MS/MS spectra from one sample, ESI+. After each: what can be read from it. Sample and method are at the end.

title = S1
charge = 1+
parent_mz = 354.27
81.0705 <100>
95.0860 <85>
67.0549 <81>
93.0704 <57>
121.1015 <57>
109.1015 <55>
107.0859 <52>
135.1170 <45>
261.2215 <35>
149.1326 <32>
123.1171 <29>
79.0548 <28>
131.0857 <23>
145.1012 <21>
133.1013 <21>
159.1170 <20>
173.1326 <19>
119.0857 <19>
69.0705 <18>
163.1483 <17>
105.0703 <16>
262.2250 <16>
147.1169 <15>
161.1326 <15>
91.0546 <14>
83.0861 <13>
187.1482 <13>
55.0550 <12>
Low-mass fragments fit 149.1326 C11H17+, 145.1012 C11H13+, 131.0857 C10H11+, 119.0857 C9H11+, 109.1015 C8H13+, 107.0859 C8H11+, 105.0703 C8H9+, 95.0860 C7H11+, 93.0704 C7H9+, 91.0546 C7H7+, 83.0861 C6H11+, 81.0705 C6H9+, 79.0548 C6H7+, 69.0705 C5H9+, 67.0549 C5H7+, 55.0550 C4H7+. RT 392 s.

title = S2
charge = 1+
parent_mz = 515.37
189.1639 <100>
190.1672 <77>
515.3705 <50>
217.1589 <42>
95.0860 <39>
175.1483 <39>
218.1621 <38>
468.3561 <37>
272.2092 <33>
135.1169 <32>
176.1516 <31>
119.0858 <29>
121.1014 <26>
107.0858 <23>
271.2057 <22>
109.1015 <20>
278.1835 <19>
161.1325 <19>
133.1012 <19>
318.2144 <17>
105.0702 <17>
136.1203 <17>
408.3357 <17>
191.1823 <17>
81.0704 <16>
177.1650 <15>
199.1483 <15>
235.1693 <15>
Low-mass fragments fit 161.1325 C12H17+, 119.0858 C9H11+, 109.1015 C8H13+, 107.0858 C8H11+, 105.0702 C8H9+, 95.0860 C7H11+, 81.0704 C6H9+. RT 396 s.

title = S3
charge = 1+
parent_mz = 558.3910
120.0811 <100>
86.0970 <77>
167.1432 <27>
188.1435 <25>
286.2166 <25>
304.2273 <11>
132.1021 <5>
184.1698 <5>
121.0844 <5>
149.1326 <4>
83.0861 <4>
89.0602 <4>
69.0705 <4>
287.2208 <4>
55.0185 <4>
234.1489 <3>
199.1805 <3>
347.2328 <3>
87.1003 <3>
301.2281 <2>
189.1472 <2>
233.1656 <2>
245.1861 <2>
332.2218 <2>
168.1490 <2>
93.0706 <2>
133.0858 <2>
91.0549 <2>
Low-mass fragments fit 167.1432 C11H19O+, 132.1021 C6H14NO2+, 120.0811 C8H10N+, 86.0970 C5H12N+. RT 396 s.

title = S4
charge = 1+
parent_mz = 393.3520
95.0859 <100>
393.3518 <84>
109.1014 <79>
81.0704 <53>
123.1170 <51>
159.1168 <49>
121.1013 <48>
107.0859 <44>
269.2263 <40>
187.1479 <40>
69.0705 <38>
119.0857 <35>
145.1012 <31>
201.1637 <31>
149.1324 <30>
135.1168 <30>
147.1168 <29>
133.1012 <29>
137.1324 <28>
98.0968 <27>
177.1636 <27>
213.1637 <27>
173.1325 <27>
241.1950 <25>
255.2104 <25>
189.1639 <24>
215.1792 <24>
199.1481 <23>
Low-mass fragments fit 173.1325 C13H17+, 159.1168 C12H15+, 149.1324 C11H17+, 145.1012 C11H13+, 137.1324 C10H17+, 119.0857 C9H11+, 109.1014 C8H13+, 107.0859 C8H11+, 98.0968 C6H12N+, 95.0859 C7H11+, 81.0704 C6H9+, 69.0705 C5H9+. RT 397 s.

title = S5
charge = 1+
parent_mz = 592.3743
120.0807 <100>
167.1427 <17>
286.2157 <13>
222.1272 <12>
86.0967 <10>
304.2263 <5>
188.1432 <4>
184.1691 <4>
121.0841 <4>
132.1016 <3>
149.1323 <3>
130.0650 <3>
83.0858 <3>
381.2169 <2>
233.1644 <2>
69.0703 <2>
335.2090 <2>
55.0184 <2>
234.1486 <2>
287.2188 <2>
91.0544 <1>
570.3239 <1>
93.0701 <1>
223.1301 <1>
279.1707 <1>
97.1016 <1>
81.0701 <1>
Low-mass fragments fit 120.0807 C8H10N+, 86.0967 C5H12N+. RT 399 s.

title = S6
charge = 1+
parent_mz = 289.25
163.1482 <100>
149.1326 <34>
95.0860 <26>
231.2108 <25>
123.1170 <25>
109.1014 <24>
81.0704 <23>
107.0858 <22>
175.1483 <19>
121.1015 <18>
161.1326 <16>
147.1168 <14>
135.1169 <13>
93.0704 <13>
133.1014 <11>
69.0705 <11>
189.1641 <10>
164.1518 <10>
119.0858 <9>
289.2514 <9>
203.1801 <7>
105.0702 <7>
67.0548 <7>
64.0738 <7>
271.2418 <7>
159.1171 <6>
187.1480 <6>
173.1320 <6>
Low-mass fragments fit 109.1014 C8H13+, 95.0860 C7H11+, 81.0704 C6H9+, 69.0705 C5H9+, 67.0548 C5H7+. RT 399 s.

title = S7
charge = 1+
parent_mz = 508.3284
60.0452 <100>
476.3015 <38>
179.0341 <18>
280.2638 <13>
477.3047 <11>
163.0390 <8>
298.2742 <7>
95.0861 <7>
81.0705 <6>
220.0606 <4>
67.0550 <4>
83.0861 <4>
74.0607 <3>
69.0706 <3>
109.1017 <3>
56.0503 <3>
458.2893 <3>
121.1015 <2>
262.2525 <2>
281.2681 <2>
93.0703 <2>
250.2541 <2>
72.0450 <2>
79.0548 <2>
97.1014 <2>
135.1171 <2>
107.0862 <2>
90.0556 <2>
Low-mass fragments fit 95.0861 C7H11+, 81.0705 C6H9+, 60.0452 C2H6NO+. RT 400 s.

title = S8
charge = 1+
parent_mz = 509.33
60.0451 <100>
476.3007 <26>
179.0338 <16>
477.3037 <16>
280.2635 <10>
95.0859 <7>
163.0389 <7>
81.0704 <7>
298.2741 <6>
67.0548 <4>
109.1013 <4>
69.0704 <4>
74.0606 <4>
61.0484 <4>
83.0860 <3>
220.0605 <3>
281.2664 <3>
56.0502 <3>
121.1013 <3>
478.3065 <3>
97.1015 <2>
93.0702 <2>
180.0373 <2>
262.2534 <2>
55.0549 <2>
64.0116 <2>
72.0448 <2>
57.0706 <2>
Low-mass fragments fit 95.0859 C7H11+, 81.0704 C6H9+, 60.0451 C2H6NO+. RT 400 s.

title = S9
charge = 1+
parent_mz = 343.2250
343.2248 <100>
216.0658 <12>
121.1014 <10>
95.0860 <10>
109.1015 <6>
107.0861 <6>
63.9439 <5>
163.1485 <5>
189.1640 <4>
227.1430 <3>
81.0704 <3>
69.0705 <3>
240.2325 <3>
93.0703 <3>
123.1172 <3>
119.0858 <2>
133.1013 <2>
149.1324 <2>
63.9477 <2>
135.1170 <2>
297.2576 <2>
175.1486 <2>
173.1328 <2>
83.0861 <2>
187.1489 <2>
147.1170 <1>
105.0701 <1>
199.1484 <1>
Low-mass fragments fit 173.1328 C13H17+, 163.1485 C12H19+, 149.1324 C11H17+, 119.0858 C9H11+, 109.1015 C8H13+, 107.0861 C8H11+, 105.0701 C8H9+, 95.0860 C7H11+, 93.0703 C7H9+, 83.0861 C6H11+, 81.0704 C6H9+, 69.0705 C5H9+. RT 401 s.

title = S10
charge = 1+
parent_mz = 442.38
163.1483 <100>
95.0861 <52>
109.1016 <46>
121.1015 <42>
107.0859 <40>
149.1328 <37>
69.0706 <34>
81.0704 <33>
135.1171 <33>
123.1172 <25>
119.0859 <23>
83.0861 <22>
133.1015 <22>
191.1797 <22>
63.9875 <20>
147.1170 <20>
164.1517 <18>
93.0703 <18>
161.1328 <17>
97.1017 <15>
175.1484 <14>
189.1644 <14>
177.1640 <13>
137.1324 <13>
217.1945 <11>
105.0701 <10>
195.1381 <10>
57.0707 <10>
Low-mass fragments fit 163.1483 C12H19+, 161.1328 C12H17+, 149.1328 C11H17+, 137.1324 C10H17+, 119.0859 C9H11+, 109.1016 C8H13+, 107.0859 C8H11+, 105.0701 C8H9+, 97.1017 C7H13+, 95.0861 C7H11+, 93.0703 C7H9+, 83.0861 C6H11+, 81.0704 C6H9+, 69.0706 C5H9+. RT 401 s.

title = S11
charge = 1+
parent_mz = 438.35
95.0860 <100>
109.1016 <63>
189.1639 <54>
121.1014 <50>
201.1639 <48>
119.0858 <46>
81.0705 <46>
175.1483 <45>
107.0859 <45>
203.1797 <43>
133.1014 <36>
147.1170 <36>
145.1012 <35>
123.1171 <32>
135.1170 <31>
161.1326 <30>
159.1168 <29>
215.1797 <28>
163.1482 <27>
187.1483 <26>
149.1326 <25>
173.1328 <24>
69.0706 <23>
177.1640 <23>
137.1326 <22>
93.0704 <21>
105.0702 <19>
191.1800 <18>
Low-mass fragments fit 173.1328 C13H17+, 163.1482 C12H19+, 161.1326 C12H17+, 159.1168 C12H15+, 149.1326 C11H17+, 145.1012 C11H13+, 137.1326 C10H17+, 119.0858 C9H11+, 109.1016 C8H13+, 107.0859 C8H11+, 105.0702 C8H9+, 95.0860 C7H11+, 93.0704 C7H9+, 81.0705 C6H9+, 69.0706 C5H9+. RT 402 s.

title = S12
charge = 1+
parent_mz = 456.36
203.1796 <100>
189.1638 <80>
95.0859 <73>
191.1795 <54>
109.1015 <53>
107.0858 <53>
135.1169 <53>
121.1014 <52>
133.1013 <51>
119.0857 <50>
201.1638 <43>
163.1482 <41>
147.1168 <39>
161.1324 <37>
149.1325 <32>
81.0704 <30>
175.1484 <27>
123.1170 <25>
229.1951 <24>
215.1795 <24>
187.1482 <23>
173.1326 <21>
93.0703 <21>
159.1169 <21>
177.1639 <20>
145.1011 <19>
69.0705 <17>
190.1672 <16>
Low-mass fragments fit 173.1326 C13H17+, 163.1482 C12H19+, 161.1324 C12H17+, 159.1169 C12H15+, 149.1325 C11H17+, 145.1011 C11H13+, 119.0857 C9H11+, 109.1015 C8H13+, 107.0858 C8H11+, 95.0859 C7H11+, 93.0703 C7H9+, 81.0704 C6H9+, 69.0705 C5H9+. RT 403 s.

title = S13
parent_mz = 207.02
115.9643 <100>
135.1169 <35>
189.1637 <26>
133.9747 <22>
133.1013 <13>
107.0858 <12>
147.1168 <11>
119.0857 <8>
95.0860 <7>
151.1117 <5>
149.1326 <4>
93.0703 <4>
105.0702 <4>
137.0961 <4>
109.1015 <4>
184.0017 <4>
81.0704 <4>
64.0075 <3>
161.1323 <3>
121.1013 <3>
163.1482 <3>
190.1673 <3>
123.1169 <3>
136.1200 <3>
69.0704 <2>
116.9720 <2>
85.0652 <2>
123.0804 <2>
No annotation. RT 403 s.

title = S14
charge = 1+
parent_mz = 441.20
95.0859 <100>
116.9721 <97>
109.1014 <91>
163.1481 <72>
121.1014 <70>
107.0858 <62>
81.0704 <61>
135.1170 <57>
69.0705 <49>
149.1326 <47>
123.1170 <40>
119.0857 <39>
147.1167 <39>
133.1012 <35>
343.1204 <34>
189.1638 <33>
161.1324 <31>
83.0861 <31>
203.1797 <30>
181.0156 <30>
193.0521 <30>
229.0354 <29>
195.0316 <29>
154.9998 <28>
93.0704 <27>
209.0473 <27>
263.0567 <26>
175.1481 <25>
Low-mass fragments fit 163.1481 C12H19+, 161.1324 C12H17+, 149.1326 C11H17+, 119.0857 C9H11+, 109.1014 C8H13+, 107.0858 C8H11+, 95.0859 C7H11+, 93.0704 C7H9+, 83.0861 C6H11+, 81.0704 C6H9+, 69.0705 C5H9+. RT 403 s.

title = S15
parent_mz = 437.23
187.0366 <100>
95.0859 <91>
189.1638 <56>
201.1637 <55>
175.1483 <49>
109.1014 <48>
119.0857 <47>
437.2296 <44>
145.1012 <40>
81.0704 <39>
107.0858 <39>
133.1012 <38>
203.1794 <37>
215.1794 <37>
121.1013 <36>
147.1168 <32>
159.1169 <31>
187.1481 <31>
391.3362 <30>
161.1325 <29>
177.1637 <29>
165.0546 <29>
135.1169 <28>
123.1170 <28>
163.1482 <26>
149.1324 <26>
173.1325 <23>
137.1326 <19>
Low-mass fragments fit 173.1325 C13H17+, 163.1482 C12H19+, 161.1325 C12H17+, 159.1169 C12H15+, 149.1324 C11H17+, 145.1012 C11H13+, 137.1326 C10H17+, 119.0857 C9H11+, 109.1014 C8H13+, 107.0858 C8H11+, 95.0859 C7H11+, 81.0704 C6H9+. RT 404 s.

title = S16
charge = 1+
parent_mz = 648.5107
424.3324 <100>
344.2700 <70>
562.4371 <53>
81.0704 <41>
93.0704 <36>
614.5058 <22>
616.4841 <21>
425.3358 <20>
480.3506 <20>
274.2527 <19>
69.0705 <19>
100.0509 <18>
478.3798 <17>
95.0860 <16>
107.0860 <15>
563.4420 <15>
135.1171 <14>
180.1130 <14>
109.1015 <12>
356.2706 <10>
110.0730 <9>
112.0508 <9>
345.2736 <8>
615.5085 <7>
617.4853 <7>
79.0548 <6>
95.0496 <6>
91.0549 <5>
Low-mass fragments fit 112.0508 C4H6N3O+, 109.1015 C8H13+, 107.0860 C8H11+, 100.0509 C3H6N3O+, 95.0860 C7H11+, 95.0496 C6H7O+, 93.0704 C7H9+, 91.0549 C7H7+, 81.0704 C6H9+, 79.0548 C6H7+, 69.0705 C5H9+. RT 404 s.

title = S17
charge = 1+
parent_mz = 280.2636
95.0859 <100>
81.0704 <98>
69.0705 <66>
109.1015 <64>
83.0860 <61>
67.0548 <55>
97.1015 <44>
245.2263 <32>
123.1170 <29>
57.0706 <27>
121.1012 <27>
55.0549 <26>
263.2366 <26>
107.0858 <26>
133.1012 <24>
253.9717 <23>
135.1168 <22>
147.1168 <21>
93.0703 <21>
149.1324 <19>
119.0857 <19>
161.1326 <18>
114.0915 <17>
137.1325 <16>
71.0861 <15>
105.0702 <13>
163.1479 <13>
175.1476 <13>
Low-mass fragments fit 163.1479 C12H19+, 149.1324 C11H17+, 137.1325 C10H17+, 114.0915 C6H12NO+, 109.1015 C8H13+, 107.0858 C8H11+, 97.1015 C7H13+, 95.0859 C7H11+, 93.0703 C7H9+, 83.0860 C6H11+, 81.0704 C6H9+, 71.0861 C5H11+, 69.0705 C5H9+, 67.0548 C5H7+, 57.0706 C4H9+, 55.0549 C4H7+. RT 405 s.

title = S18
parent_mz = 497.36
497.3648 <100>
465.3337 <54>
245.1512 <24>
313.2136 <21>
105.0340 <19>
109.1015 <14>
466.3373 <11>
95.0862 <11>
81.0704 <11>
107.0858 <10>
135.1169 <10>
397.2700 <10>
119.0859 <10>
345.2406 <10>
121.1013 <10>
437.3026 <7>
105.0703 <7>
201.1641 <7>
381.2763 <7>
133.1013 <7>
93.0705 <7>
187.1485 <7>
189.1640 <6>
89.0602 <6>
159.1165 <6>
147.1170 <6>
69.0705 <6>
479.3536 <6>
Low-mass fragments fit 159.1165 C12H15+, 119.0859 C9H11+, 109.1015 C8H13+, 107.0858 C8H11+, 105.0703 C8H9+, 95.0862 C7H11+, 93.0705 C7H9+, 89.0602 C4H9O2+, 81.0704 C6H9+, 69.0705 C5H9+. RT 407 s.

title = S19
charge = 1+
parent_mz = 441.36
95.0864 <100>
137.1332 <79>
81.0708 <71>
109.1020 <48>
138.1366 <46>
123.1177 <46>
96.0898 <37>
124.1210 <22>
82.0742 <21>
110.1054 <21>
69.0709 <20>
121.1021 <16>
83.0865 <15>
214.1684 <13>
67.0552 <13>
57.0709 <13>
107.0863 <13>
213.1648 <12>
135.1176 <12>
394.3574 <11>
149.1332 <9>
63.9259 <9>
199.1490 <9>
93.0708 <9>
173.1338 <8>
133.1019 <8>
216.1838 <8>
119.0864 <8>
Low-mass fragments fit 149.1332 C11H17+, 137.1332 C10H17+, 119.0864 C9H11+, 109.1020 C8H13+, 107.0863 C8H11+. RT 409 s.

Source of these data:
Sample origin: Euphorbiaceae
Mass spectrometer: Q-Exactive Plus
Preparation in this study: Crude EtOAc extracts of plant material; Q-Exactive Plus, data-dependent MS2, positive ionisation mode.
Method: Q-Exactive Plus, ddMS2, positive mode
Material: plant crude extract
Setting: New Caledonia
Extract: ethyl acetate
Project: New Caledonian Euphorbiaceae part1
